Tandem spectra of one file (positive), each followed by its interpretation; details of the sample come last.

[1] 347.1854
145.1014, 315 / 171.1168, 329 (C13H15+) / 241.2359, 396 / 242.2388, 962 / 243.2417, 474 / 244.2438, 607 / 269.1540, 395 (C18H21O2+ loss of C2H6O3) / 283.1694, 346 (C19H23O2+ loss of CH2O2 + H2O) / 287.1287, 317 (C17H19O4+ loss of C3H8O) / 287.1643, 423 (C18H23O3+ loss of C2H4O2) / 301.1800, 373 (C19H25O3+ loss of CH2O2) / 311.1649, 372 (C20H23O3+ loss of 2 H2O) / 329.1751, 750 (C20H25O4+ loss of H2O) / 347.1853, 1000 (C20H27O5+ precursor)
-> The ion is C20H27O5+. This scan alone may not settle the call. tR 8.5 min.

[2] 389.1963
95.0861, 315 (C7H11+) / 105.0702, 243 (C8H9+) / 107.0860, 226 (C8H11+) / 119.0857, 232 (C9H11+) / 133.1014, 247 / 159.1167, 284 (C12H15+) / 183.1170, 227 (C14H15+) / 188.9506, 575 / 189.9539, 412 / 283.1690, 227 (C19H23O2+) / 311.1641, 236 (C20H23O3+ loss of C2H6O3) / 329.1747, 290 (C20H25O4+ loss of C2H4O2) / 371.1849, 472 (C22H27O5+ loss of H2O) / 389.1954, 1000 (C22H29O6+ precursor)
-> C22H29O6+; most likely C22H28O6 as [M+H]+. No structure assigned. tR 8.6 min.
Structure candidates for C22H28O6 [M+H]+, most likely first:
Quassin, COC1=CC(C)C2CC3OC(=O)CC4C(C)=C(OC)C(=O)C(C2(C)C1=O)C34C, p=0.30
COC1=CC(C)C2CC3OC(=O)C=C4C(C)C5OCOC5C(C43C)C2(C)C1=O, p=0.14
COC(=O)C1CC(C)C(=O)C2C1(C)CCC1C(=O)OC(c3ccoc3)CC12C, p=0.10
COC1(C)C2(C(C)C)OC2C2OC23C2(C)CCC4=C(COC4=O)C2CC2OC213, p=0.10
COC1C2(C(C)C)OC2C2OC23C2(C)CCc4c(coc4CO)C2C2CC13O2, p=0.08
other, p=0.28

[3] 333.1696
119.0858, 361 (C9H11+) / 145.1012, 353 / 159.1167, 347 (C12H15+) / 171.1170, 457 (C13H15+) / 199.1116, 356 (C14H15O+) / 213.1271, 415 (C15H17O+) / 227.1428, 364 (C16H19O+) / 255.1387, 412 (C17H19O2+ loss of C2H6O3) / 273.1489, 529 (C17H21O3+ loss of C2H4O2) / 287.1643, 405 (C18H23O3+ loss of CH2O2) / 301.1433, 413 (C18H21O4+ loss of CH4O) / 315.1592, 519 (C19H23O4+ loss of H2O) / 315.1960, 606 / 333.1695, 1000 (C19H25O5+ precursor)
-> The ion is C19H25O5+. tR 8.7 min.

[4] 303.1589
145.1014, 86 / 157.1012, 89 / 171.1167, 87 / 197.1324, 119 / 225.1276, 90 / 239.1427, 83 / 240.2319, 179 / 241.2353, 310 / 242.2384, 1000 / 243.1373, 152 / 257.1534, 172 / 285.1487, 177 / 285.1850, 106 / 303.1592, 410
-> The ion is C18H23O4+. Much of the strong signal is not assigned to this ion. tR 8.7 min.

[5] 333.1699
95.0861, 388 (C7H11+) / 107.0858, 434 (C8H11+) / 119.0859, 425 (C9H11+) / 145.1013, 394 / 157.1013, 385 / 159.1169, 567 (C12H15+) / 213.1278, 354 (C15H17O+) / 255.1378, 420 (C17H19O2+ loss of C2H6O3) / 273.1491, 468 (C17H21O3+ loss of C2H4O2) / 287.1647, 481 (C18H23O3+ loss of CH2O2) / 301.1436, 495 (C18H21O4+ loss of CH4O) / 315.1591, 536 (C19H23O4+ loss of H2O) / 315.1956, 607 / 333.1695, 1000 (C19H25O5+ precursor)
-> The ion is C19H25O5+. tR 8.8 min.

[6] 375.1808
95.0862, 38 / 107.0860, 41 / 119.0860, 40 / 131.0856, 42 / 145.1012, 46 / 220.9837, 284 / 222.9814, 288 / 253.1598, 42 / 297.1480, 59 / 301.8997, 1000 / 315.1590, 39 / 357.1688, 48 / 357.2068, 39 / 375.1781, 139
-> Tentative composition C21H27O6+. Much of the strong signal is not assigned to this ion. tR 8.9 min.

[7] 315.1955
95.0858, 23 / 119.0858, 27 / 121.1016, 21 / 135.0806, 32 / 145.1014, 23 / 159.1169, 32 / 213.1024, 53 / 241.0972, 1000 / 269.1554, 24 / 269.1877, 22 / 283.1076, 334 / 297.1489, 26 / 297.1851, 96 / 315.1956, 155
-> The ion is C20H27O3+. Much of the strong signal is not assigned to this ion. tR 9.1 min.

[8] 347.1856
95.0862, 406 (C7H11+) / 119.0859, 380 (C9H11+) / 157.1013, 424 / 171.1163, 357 / 227.2009, 467 / 228.2041, 1000 / 269.1540, 462 (C18H21O2+ loss of C2H6O3) / 287.1283, 399 (C17H19O4+ loss of C3H8O) / 287.1644, 525 (C18H23O3+ loss of C2H4O2) / 301.1799, 387 (C19H25O3+ loss of CH2O2) / 311.1637, 362 / 315.1591, 380 (C19H23O4+ loss of CH4O) / 329.1750, 629 (C20H25O4+ loss of H2O) / 347.1852, 936 (C20H27O5+ precursor)
-> The ion is C20H27O5+. tR 9.3 min.

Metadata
Source given for the study: environmental samples
Mass spectrometer: Q Exactive
Preparation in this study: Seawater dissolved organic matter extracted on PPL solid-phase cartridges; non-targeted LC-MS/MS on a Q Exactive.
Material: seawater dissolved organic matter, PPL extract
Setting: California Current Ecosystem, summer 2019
Extract: PPL solid-phase extraction
Title: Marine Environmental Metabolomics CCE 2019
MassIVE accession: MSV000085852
